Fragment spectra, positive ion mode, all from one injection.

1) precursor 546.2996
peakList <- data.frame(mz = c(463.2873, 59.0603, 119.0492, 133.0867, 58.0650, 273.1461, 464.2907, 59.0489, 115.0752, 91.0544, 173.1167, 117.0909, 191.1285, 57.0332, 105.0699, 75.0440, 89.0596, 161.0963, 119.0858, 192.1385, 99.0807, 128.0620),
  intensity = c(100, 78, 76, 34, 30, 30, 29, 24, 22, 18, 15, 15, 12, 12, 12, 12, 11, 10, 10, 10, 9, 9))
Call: Small ions: 119.0858 C9H11+, 117.0909 C6H13O2+, 115.0752 C6H11O2+, 105.0699 C8H9+, 99.0807 C6H11O+, 91.0544 C7H7+, 89.0596 C4H9O2+, 75.0440 C3H7O2+, 59.0603 C2H7N2+, 59.0489 C3H7O+, 58.0650 C3H8N+, 57.0332 C3H5O+. Possible markers: 91.0544 (benzyl or tropylium). Formula: undetermined. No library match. Eluted at 11.0 min.

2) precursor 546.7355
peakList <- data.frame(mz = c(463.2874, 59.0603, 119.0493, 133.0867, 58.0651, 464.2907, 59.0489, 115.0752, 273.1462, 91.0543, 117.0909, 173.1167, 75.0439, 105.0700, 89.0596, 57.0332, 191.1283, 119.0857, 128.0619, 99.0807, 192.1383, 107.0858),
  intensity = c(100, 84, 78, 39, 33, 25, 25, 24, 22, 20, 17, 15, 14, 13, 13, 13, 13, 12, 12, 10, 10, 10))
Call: Small ions: 119.0857 C9H11+, 117.0909 C6H13O2+, 115.0752 C6H11O2+, 107.0858 C8H11+, 105.0700 C8H9+, 99.0807 C6H11O+, 91.0543 C7H7+, 89.0596 C4H9O2+, 75.0439 C3H7O2+, 59.0603 C2H7N2+, 59.0489 C3H7O+, 58.0651 C3H8N+, 57.0332 C3H5O+. Possible markers: 91.0543 (benzyl or tropylium). Formula: undetermined. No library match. Eluted at 11.1 min.

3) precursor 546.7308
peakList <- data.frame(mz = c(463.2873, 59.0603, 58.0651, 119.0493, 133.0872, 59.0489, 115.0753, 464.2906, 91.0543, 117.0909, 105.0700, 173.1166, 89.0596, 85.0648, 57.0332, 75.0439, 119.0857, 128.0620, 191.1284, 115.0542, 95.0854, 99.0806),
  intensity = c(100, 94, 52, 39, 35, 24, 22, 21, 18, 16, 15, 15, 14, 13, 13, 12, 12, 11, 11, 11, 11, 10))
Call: Small ions: 119.0857 C9H11+, 117.0909 C6H13O2+, 115.0753 C6H11O2+, 115.0542 C9H7+, 105.0700 C8H9+, 99.0806 C6H11O+, 95.0854 C7H11+, 91.0543 C7H7+, 89.0596 C4H9O2+, 85.0648 C5H9O+, 75.0439 C3H7O2+, 59.0603 C2H7N2+, 59.0489 C3H7O+, 58.0651 C3H8N+, 57.0332 C3H5O+. Possible markers: 91.0543 (benzyl or tropylium). Formula: undetermined. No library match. Eluted at 11.1 min.

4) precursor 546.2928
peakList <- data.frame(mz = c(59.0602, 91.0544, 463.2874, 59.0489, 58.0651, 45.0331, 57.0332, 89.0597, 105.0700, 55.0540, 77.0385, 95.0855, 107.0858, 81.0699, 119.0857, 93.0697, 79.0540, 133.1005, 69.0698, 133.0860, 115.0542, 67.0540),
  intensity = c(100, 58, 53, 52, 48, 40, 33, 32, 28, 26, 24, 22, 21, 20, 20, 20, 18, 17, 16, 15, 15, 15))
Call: Best ion formula, uncertain: C27H40N5O7+. The call may need more than this one scan. Eluted at 11.1 min.
Assigned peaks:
- 45.0331 C2H5O+
- 55.0540 C4H7+
- 57.0332 C3H5O+
- 58.0651 C3H8N+
- 59.0489 C3H7O+
- 59.0602 C2H7N2+
- 67.0540 C5H7+
- 69.0698 C5H9+
- 77.0385 C6H5+
- 79.0540 C6H7+
- 81.0699 C6H9+
- 91.0544 C7H7+
- 93.0697 C7H9+
- 95.0855 C7H11+
- 105.0700 C8H9+
- 107.0858 C8H11+
- 115.0542 C9H7+
- 119.0857 C9H11+

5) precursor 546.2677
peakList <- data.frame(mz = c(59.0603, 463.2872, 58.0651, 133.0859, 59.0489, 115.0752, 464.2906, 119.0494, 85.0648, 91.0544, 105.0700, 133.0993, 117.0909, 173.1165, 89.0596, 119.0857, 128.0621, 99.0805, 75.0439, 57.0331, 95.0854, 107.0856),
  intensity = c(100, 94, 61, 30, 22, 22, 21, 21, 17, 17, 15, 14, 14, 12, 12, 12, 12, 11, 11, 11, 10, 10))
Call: Small ions: 119.0857 C9H11+, 117.0909 C6H13O2+, 115.0752 C6H11O2+, 107.0856 C8H11+, 105.0700 C8H9+, 99.0805 C6H11O+, 95.0854 C7H11+, 91.0544 C7H7+, 89.0596 C4H9O2+, 85.0648 C5H9O+, 75.0439 C3H7O2+, 59.0603 C2H7N2+, 59.0489 C3H7O+, 58.0651 C3H8N+, 57.0331 C3H5O+. Possible markers: 91.0544 (benzyl or tropylium). Formula: undetermined. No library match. Eluted at 11.1 min.

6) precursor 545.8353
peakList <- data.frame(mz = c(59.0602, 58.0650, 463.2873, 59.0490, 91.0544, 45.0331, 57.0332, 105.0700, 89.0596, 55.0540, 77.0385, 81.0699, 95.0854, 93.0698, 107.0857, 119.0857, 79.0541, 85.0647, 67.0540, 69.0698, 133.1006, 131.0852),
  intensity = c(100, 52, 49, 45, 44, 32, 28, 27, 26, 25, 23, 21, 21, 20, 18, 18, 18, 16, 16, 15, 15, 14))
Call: Small ions: 131.0852 C10H11+, 119.0857 C9H11+, 107.0857 C8H11+, 105.0700 C8H9+, 95.0854 C7H11+, 93.0698 C7H9+, 91.0544 C7H7+, 89.0596 C4H9O2+, 85.0647 C5H9O+, 81.0699 C6H9+, 79.0541 C6H7+, 77.0385 C6H5+, 69.0698 C5H9+, 67.0540 C5H7+, 59.0602 C2H7N2+, 59.0490 C3H7O+, 58.0650 C3H8N+, 57.0332 C3H5O+, 55.0540 C4H7+, 45.0331 C2H5O+. Possible markers: 91.0544 (benzyl or tropylium), 89.0596 (polyethylene glycol unit). Formula: undetermined. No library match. Eluted at 11.1 min.

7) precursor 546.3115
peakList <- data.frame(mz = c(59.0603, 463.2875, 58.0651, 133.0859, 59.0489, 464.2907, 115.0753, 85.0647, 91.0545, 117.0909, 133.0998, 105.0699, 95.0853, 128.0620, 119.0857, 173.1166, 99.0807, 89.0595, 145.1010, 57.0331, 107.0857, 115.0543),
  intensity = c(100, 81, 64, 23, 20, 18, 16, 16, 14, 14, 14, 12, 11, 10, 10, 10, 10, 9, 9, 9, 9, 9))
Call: Small ions: 145.1010 C11H13+, 119.0857 C9H11+, 117.0909 C6H13O2+, 115.0753 C6H11O2+, 115.0543 C9H7+, 107.0857 C8H11+, 105.0699 C8H9+, 99.0807 C6H11O+, 95.0853 C7H11+, 91.0545 C7H7+, 89.0595 C4H9O2+, 85.0647 C5H9O+, 59.0603 C2H7N2+, 59.0489 C3H7O+, 58.0651 C3H8N+, 57.0331 C3H5O+. Formula: undetermined. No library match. Eluted at 11.1 min.

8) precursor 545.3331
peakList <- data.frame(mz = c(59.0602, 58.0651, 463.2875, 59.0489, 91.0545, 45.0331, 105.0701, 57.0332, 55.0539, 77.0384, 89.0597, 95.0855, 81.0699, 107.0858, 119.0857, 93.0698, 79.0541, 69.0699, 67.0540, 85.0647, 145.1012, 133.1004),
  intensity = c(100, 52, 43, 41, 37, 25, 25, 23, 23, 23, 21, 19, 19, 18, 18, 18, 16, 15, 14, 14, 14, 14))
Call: Small ions: 145.1012 C11H13+, 119.0857 C9H11+, 107.0858 C8H11+, 105.0701 C8H9+, 95.0855 C7H11+, 93.0698 C7H9+, 91.0545 C7H7+, 89.0597 C4H9O2+, 85.0647 C5H9O+, 81.0699 C6H9+, 79.0541 C6H7+, 77.0384 C6H5+, 69.0699 C5H9+, 67.0540 C5H7+, 59.0602 C2H7N2+, 59.0489 C3H7O+, 58.0651 C3H8N+, 57.0332 C3H5O+, 55.0539 C4H7+, 45.0331 C2H5O+. Possible markers: 91.0545 (benzyl or tropylium), 89.0597 (polyethylene glycol unit). Formula: undetermined. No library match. Eluted at 11.1 min.

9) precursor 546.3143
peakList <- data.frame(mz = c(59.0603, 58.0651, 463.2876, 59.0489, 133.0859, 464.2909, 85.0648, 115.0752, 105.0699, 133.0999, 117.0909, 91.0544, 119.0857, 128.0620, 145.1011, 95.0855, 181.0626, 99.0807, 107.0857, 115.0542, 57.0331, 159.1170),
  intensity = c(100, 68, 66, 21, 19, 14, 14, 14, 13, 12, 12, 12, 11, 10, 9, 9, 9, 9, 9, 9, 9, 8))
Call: Small ions: 159.1170 C12H15+, 145.1011 C11H13+, 119.0857 C9H11+, 117.0909 C6H13O2+, 115.0752 C6H11O2+, 115.0542 C9H7+, 107.0857 C8H11+, 105.0699 C8H9+, 99.0807 C6H11O+, 95.0855 C7H11+, 91.0544 C7H7+, 85.0648 C5H9O+, 59.0603 C2H7N2+, 59.0489 C3H7O+, 58.0651 C3H8N+, 57.0331 C3H5O+. Formula: undetermined. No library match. Eluted at 11.1 min.

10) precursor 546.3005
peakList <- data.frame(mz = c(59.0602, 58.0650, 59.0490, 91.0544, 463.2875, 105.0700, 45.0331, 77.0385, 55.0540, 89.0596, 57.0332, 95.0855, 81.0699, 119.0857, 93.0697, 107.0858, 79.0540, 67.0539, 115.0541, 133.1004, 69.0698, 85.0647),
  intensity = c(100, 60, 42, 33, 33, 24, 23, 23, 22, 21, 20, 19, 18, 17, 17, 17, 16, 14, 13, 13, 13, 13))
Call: Small ions: 119.0857 C9H11+, 115.0541 C9H7+, 107.0858 C8H11+, 105.0700 C8H9+, 95.0855 C7H11+, 93.0697 C7H9+, 91.0544 C7H7+, 89.0596 C4H9O2+, 85.0647 C5H9O+, 81.0699 C6H9+, 79.0540 C6H7+, 77.0385 C6H5+, 69.0698 C5H9+, 67.0539 C5H7+, 59.0602 C2H7N2+, 59.0490 C3H7O+, 58.0650 C3H8N+, 57.0332 C3H5O+, 55.0540 C4H7+, 45.0331 C2H5O+. Possible markers: 91.0544 (benzyl or tropylium), 89.0596 (polyethylene glycol unit). Formula: undetermined. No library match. Eluted at 11.1 min.

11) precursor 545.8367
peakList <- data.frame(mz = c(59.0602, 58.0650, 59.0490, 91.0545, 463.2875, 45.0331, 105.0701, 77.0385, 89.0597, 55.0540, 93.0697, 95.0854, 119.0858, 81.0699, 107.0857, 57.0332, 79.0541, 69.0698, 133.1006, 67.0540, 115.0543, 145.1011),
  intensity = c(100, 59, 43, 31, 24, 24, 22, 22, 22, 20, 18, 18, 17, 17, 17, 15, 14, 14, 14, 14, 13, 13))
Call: Small ions: 145.1011 C11H13+, 119.0858 C9H11+, 115.0543 C9H7+, 107.0857 C8H11+, 105.0701 C8H9+, 95.0854 C7H11+, 93.0697 C7H9+, 91.0545 C7H7+, 89.0597 C4H9O2+, 81.0699 C6H9+, 79.0541 C6H7+, 77.0385 C6H5+, 69.0698 C5H9+, 67.0540 C5H7+, 59.0602 C2H7N2+, 59.0490 C3H7O+, 58.0650 C3H8N+, 57.0332 C3H5O+, 55.0540 C4H7+, 45.0331 C2H5O+. Possible markers: 91.0545 (benzyl or tropylium), 89.0597 (polyethylene glycol unit). Formula: undetermined. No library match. Eluted at 11.1 min.

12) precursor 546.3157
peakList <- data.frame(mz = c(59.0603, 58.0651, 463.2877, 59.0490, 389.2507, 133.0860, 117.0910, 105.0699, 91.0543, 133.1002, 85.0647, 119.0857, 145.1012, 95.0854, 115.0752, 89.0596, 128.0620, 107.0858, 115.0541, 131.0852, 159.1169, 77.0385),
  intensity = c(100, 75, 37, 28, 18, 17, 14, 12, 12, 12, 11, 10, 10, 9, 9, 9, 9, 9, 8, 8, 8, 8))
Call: Small ions: 159.1169 C12H15+, 145.1012 C11H13+, 131.0852 C10H11+, 119.0857 C9H11+, 117.0910 C6H13O2+, 115.0752 C6H11O2+, 115.0541 C9H7+, 107.0858 C8H11+, 105.0699 C8H9+, 95.0854 C7H11+, 91.0543 C7H7+, 89.0596 C4H9O2+, 85.0647 C5H9O+, 77.0385 C6H5+, 59.0603 C2H7N2+, 59.0490 C3H7O+, 58.0651 C3H8N+. Formula: undetermined. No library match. Eluted at 11.1 min.

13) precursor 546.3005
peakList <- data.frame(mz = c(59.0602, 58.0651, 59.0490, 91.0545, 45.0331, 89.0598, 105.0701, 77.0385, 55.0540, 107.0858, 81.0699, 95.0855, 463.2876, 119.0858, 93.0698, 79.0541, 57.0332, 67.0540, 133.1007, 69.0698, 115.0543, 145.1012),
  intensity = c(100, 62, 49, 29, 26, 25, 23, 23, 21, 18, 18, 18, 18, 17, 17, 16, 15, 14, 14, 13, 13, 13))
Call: Small ions: 145.1012 C11H13+, 119.0858 C9H11+, 115.0543 C9H7+, 107.0858 C8H11+, 105.0701 C8H9+, 95.0855 C7H11+, 93.0698 C7H9+, 91.0545 C7H7+, 89.0598 C4H9O2+, 81.0699 C6H9+, 79.0541 C6H7+, 77.0385 C6H5+, 69.0698 C5H9+, 67.0540 C5H7+, 59.0602 C2H7N2+, 59.0490 C3H7O+, 58.0651 C3H8N+, 57.0332 C3H5O+, 55.0540 C4H7+, 45.0331 C2H5O+. Possible markers: 91.0545 (benzyl or tropylium), 89.0598 (polyethylene glycol unit). Formula: undetermined. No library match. Eluted at 11.1 min.

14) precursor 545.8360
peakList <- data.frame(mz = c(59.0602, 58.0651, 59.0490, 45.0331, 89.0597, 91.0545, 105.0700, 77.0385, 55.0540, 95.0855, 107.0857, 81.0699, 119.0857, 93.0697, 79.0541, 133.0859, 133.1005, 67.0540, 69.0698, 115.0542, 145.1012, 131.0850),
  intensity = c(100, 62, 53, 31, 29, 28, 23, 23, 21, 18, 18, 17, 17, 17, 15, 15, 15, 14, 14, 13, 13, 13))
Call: Small ions: 145.1012 C11H13+, 119.0857 C9H11+, 115.0542 C9H7+, 107.0857 C8H11+, 105.0700 C8H9+, 95.0855 C7H11+, 93.0697 C7H9+, 91.0545 C7H7+, 89.0597 C4H9O2+, 81.0699 C6H9+, 79.0541 C6H7+, 77.0385 C6H5+, 69.0698 C5H9+, 67.0540 C5H7+, 59.0602 C2H7N2+, 59.0490 C3H7O+, 58.0651 C3H8N+, 55.0540 C4H7+, 45.0331 C2H5O+. Possible markers: 91.0545 (benzyl or tropylium), 89.0597 (polyethylene glycol unit). Formula: undetermined. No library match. Eluted at 11.2 min.

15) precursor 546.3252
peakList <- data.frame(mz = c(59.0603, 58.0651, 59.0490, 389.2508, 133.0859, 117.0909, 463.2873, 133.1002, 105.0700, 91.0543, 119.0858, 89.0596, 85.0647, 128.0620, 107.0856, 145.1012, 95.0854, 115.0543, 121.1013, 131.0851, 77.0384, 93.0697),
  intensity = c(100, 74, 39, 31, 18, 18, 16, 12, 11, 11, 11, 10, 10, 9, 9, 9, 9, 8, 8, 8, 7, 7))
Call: Small ions: 145.1012 C11H13+, 121.1013 C9H13+, 119.0858 C9H11+, 117.0909 C6H13O2+, 115.0543 C9H7+, 107.0856 C8H11+, 105.0700 C8H9+, 95.0854 C7H11+, 93.0697 C7H9+, 91.0543 C7H7+, 89.0596 C4H9O2+, 85.0647 C5H9O+, 77.0384 C6H5+, 59.0603 C2H7N2+, 59.0490 C3H7O+, 58.0651 C3H8N+. Formula: undetermined. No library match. Eluted at 11.2 min.

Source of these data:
Source given for the study: Water
Material: river water passive sampler extract
Method: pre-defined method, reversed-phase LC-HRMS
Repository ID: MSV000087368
